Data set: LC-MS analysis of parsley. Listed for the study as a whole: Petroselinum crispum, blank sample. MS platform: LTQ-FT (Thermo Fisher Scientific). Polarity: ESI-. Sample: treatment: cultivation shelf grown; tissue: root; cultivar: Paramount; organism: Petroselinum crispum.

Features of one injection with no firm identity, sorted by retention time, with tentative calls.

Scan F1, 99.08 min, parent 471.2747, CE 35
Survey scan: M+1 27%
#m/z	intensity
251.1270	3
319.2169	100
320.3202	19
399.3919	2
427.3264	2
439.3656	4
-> Best ion formula, uncertain: C28H39O6-. A better scan would help confirm this. Some main peaks are unassigned, so the spectrum may be mixed.

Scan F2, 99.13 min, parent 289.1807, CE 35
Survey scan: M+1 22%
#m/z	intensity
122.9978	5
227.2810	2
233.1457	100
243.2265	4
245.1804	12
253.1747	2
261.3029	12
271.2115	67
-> Best ion formula, uncertain: C18H25O3-. A better scan would help confirm this. Some main peaks are unassigned, so the spectrum may be mixed.

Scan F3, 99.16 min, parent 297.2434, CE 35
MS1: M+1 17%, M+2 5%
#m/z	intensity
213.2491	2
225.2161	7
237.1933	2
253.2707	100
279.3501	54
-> Best ion formula, uncertain: C18H33O3-. A better scan would help confirm this. Some main peaks are unassigned, so the spectrum may be mixed.

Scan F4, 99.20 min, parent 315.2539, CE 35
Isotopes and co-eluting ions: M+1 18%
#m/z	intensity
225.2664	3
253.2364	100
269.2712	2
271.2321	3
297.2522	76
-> Best ion formula, uncertain: C18H35O4-.

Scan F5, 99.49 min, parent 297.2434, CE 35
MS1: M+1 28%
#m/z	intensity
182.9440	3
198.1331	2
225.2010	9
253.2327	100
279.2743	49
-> Best ion formula, uncertain: C18H33O3-. Some main peaks are unassigned, so the spectrum may be mixed.

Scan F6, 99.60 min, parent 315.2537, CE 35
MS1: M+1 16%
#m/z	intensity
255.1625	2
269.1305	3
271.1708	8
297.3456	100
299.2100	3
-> Best ion formula, uncertain: C18H35O4-. Some main peaks are unassigned, so the spectrum may be mixed.

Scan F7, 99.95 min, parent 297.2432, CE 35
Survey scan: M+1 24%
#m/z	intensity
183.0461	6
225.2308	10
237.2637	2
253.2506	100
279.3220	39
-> Ion C18H33O3-, likely [M-H]- of C18H34O3; structure open.

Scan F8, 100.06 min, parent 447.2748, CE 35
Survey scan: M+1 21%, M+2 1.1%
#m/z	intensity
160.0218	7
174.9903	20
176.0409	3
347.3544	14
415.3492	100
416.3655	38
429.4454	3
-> Ion formula C26H39O6-; adduct and structure open. A better scan would help confirm this. Some main peaks are unassigned, so the spectrum may be mixed.

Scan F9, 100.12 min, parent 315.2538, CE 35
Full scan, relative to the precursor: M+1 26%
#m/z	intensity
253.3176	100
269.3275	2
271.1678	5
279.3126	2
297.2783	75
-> Best ion formula, uncertain: C18H35O4-. Some main peaks are unassigned, so the spectrum may be mixed.

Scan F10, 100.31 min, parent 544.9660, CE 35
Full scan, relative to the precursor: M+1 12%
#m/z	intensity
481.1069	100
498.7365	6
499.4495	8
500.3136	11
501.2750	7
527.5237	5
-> Likely inorganic or metal-containing ion. A better scan would help confirm this.

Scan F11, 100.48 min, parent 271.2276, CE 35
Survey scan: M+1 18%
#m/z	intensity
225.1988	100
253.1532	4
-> Best ion formula, uncertain: C16H31O3-. Some main peaks are unassigned, so the spectrum may be mixed.

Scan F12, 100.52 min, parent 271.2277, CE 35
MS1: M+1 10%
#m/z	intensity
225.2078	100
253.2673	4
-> Best ion formula, uncertain: C16H31O3-. A better scan would help confirm this. Some main peaks are unassigned, so the spectrum may be mixed.

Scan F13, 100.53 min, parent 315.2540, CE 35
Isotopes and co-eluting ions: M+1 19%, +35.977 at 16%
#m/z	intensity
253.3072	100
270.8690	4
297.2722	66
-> Best ion formula, uncertain: C18H35O4-. Some main peaks are unassigned, so the spectrum may be mixed.

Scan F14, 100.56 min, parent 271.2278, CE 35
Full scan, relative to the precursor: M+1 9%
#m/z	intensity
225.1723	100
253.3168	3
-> Best ion formula, uncertain: C16H31O3-. A better scan would help confirm this. Some main peaks are unassigned, so the spectrum may be mixed.

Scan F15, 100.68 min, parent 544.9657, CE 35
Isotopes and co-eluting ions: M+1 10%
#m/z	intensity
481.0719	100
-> Likely inorganic or metal-containing ion. A better scan would help confirm this.
